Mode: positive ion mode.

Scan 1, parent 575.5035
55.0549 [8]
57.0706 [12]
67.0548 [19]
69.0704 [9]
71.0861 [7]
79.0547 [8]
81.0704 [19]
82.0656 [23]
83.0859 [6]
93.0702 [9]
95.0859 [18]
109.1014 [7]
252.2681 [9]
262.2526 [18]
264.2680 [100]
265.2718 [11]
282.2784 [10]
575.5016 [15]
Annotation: Tentative composition C35H68NaO4+. Another ion of the same compound would help confirm this. Much of the strong signal is not assigned to this ion. Elutes at 281 s.

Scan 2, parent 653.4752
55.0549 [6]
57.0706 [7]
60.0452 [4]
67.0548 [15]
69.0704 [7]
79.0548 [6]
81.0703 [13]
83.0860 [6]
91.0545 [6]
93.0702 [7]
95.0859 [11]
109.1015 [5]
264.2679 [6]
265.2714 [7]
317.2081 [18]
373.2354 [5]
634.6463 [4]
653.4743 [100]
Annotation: Tentative composition C39H66NaO6+. Elutes at 231 s.
Assigned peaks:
- 653.4743 = C39H66NaO6+ (precursor)
- 373.2354 = C21H34NaO4+
- 317.2081 = C18H30NaO3+
- 109.1015 = C8H13+
- 95.0859 = C7H11+
- 93.0702 = C7H9+
- 91.0545 = C7H7+
- 83.0860 = C6H11+
- 81.0703 = C6H9+
- 79.0548 = C6H7+
- 69.0704 = C5H9+
- 67.0548 = C5H7+
- 57.0706 = C4H9+
- 55.0549 = C4H7+

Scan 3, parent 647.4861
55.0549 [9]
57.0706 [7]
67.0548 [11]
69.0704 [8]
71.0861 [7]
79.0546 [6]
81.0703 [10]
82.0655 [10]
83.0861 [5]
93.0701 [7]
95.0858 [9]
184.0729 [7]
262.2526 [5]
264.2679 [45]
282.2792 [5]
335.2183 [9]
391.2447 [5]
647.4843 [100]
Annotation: Tentative composition C37H68NaO7+. Another ion of the same compound would help confirm this. Elutes at 221 s.
Assigned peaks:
- 647.4843 = C37H68NaO7+ (precursor)
- 391.2447 = C21H36NaO5+
- 184.0729 = C9H12O4+•
- 95.0858 = C7H11+
- 93.0701 = C7H9+
- 83.0861 = C6H11+
- 81.0703 = C6H9+
- 79.0546 = C6H7+
- 71.0861 = C5H11+
- 69.0704 = C5H9+
- 67.0548 = C5H7+
- 57.0706 = C4H9+
- 55.0549 = C4H7+

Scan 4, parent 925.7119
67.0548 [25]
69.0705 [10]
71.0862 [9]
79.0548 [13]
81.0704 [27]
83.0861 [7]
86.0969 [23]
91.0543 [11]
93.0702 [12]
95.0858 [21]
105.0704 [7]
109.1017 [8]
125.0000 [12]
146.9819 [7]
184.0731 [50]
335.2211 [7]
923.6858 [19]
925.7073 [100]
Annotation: Small ions: 109.1017 C8H13+, 105.0704 C8H9+, 95.0858 C7H11+, 93.0702 C7H9+, 91.0543 C7H7+, 86.0969 C5H12N+, 83.0861 C6H11+, 81.0704 C6H9+, 79.0548 C6H7+, 71.0862 C5H11+, 69.0705 C5H9+, 67.0548 C5H7+. Elutes at 278 s.

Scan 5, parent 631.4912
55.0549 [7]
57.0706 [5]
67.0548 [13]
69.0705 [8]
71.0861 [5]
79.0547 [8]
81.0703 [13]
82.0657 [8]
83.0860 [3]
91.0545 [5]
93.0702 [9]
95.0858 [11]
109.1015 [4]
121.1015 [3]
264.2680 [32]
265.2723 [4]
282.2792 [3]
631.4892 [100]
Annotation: Small ions: 121.1015 C9H13+, 109.1015 C8H13+, 95.0858 C7H11+, 93.0702 C7H9+, 91.0545 C7H7+, 83.0860 C6H11+, 82.0657 C5H8N+, 81.0703 C6H9+, 79.0547 C6H7+, 71.0861 C5H11+, 69.0705 C5H9+, 67.0548 C5H7+, 57.0706 C4H9+, 55.0549 C4H7+. Tentative formulas, best first: C34H67N2O8+, score 0.46. Elutes at 232 s.

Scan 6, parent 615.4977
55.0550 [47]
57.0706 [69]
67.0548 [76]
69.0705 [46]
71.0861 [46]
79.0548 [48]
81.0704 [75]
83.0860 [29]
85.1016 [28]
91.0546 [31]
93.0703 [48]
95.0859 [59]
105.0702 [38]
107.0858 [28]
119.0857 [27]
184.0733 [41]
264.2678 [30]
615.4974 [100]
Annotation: Small ions: 119.0857 C9H11+, 107.0858 C8H11+, 105.0702 C8H9+, 95.0859 C7H11+, 93.0703 C7H9+, 91.0546 C7H7+, 85.1016 C6H13+, 83.0860 C6H11+, 81.0704 C6H9+, 79.0548 C6H7+, 71.0861 C5H11+, 69.0705 C5H9+, 67.0548 C5H7+, 57.0706 C4H9+, 55.0550 C4H7+. Tentative formulas, best first: C34H67N2O7+, score 0.12. Elutes at 225 s.

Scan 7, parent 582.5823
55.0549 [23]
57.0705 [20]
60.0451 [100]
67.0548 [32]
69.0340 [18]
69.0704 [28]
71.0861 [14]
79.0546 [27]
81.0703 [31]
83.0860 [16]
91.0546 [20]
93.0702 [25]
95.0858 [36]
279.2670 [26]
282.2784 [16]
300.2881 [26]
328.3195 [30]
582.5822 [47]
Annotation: Probably Cer 37:0;O2, C37H75NO3, as [M+H]+. Elutes at 279 s.
Assigned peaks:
- 582.5822 = C37H76NO3+ (precursor)
- 282.2784 = C18H36NO+
- 95.0858 = C7H11+
- 93.0702 = C7H9+
- 91.0546 = C7H7+
- 83.0860 = C6H11+
- 81.0703 = C6H9+
- 79.0546 = C6H7+
- 71.0861 = C5H11+
- 69.0704 = C5H9+
- 69.0340 = C4H5O+
- 67.0548 = C5H7+
- 60.0451 = C2H6NO+
- 57.0705 = C4H9+
- 55.0549 = C4H7+

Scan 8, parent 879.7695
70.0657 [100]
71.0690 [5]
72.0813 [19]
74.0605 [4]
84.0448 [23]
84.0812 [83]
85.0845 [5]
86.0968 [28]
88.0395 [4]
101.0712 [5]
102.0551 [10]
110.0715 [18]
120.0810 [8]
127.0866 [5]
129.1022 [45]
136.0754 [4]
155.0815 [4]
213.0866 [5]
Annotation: Small ions: 120.0810 C8H10N+, 110.0715 C5H8N3+, 102.0551 C4H8NO2+, 86.0968 C5H12N+, 84.0812 C5H10N+, 84.0448 C4H6NO+, 72.0813 C4H10N+, 70.0657 C4H8N+. Elutes at 374 s.

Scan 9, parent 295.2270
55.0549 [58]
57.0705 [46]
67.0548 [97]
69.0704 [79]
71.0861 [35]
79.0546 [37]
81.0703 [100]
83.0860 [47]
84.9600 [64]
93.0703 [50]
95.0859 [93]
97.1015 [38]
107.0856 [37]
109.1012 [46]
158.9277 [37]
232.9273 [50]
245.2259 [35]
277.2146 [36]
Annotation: Small ions: 109.1012 C8H13+, 107.0856 C8H11+, 97.1015 C7H13+, 95.0859 C7H11+, 93.0703 C7H9+, 83.0860 C6H11+, 81.0703 C6H9+, 79.0546 C6H7+, 71.0861 C5H11+, 69.0704 C5H9+, 67.0548 C5H7+, 57.0705 C4H9+, 55.0549 C4H7+. Elutes at 355 s.

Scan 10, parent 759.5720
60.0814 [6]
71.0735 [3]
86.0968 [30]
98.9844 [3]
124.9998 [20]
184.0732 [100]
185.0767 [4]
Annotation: Small ions: 86.0968 C5H12N+, 60.0814 C3H10N+. Elutes at 253 s.

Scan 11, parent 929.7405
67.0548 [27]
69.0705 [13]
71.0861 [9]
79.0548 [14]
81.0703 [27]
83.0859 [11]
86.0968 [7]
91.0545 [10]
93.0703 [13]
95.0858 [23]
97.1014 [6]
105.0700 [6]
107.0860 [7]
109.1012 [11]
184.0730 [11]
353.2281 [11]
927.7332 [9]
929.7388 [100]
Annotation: Small ions: 109.1012 C8H13+, 107.0860 C8H11+, 105.0700 C8H9+, 97.1014 C7H13+, 95.0858 C7H11+, 93.0703 C7H9+, 91.0545 C7H7+, 86.0968 C5H12N+, 83.0859 C6H11+, 81.0703 C6H9+, 79.0548 C6H7+, 71.0861 C5H11+, 69.0705 C5H9+, 67.0548 C5H7+. Elutes at 313 s.

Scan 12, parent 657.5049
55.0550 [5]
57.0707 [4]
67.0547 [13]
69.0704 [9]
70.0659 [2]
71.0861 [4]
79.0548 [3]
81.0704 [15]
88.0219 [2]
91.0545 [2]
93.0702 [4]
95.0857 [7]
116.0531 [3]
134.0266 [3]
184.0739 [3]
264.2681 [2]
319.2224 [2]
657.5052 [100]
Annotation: Small ions: 95.0857 C7H11+, 93.0702 C7H9+, 91.0545 C7H7+, 81.0704 C6H9+, 79.0548 C6H7+, 71.0861 C5H11+, 70.0659 C4H8N+, 69.0704 C5H9+, 67.0547 C5H7+, 57.0707 C4H9+, 55.0550 C4H7+. Tentative formulas, best first: C36H69N2O8+, score 0.47. Elutes at 236 s.

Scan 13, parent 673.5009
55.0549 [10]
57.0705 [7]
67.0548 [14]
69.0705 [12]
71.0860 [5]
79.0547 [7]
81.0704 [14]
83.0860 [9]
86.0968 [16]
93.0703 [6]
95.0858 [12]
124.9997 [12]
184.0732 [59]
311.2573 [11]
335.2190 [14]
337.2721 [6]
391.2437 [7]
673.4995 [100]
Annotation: Tentative composition C37H71NO7P+. What was isolated is the M+1 isotope of that ion. Elutes at 226 s.

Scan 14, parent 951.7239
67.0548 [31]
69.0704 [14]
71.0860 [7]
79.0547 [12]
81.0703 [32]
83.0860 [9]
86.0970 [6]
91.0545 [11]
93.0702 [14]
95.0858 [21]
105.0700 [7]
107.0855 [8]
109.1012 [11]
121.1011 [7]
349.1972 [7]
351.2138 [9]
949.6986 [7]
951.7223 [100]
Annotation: Small ions: 121.1011 C9H13+, 109.1012 C8H13+, 107.0855 C8H11+, 105.0700 C8H9+, 95.0858 C7H11+, 93.0702 C7H9+, 91.0545 C7H7+, 86.0970 C5H12N+, 83.0860 C6H11+, 81.0703 C6H9+, 79.0547 C6H7+, 71.0860 C5H11+, 69.0704 C5H9+, 67.0548 C5H7+. Elutes at 315 s.

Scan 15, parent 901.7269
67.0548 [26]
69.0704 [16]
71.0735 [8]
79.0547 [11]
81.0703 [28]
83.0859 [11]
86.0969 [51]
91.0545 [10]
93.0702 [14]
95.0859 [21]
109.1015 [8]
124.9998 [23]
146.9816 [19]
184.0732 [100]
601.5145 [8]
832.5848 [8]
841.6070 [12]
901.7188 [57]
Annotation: Small ions: 109.1015 C8H13+, 95.0859 C7H11+, 93.0702 C7H9+, 91.0545 C7H7+, 86.0969 C5H12N+, 83.0859 C6H11+, 81.0703 C6H9+, 79.0547 C6H7+, 69.0704 C5H9+, 67.0548 C5H7+. Elutes at 289 s.

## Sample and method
Species: Mus musculus
Mass spectrometer: Q Exactive Plus
Study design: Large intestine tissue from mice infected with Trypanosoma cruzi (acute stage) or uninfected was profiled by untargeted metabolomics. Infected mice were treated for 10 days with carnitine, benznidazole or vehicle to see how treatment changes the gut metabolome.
Material: large intestine tissue
Treatment: benznidazole
Time: 10 days of treatment
Intestine segment position: C
Health: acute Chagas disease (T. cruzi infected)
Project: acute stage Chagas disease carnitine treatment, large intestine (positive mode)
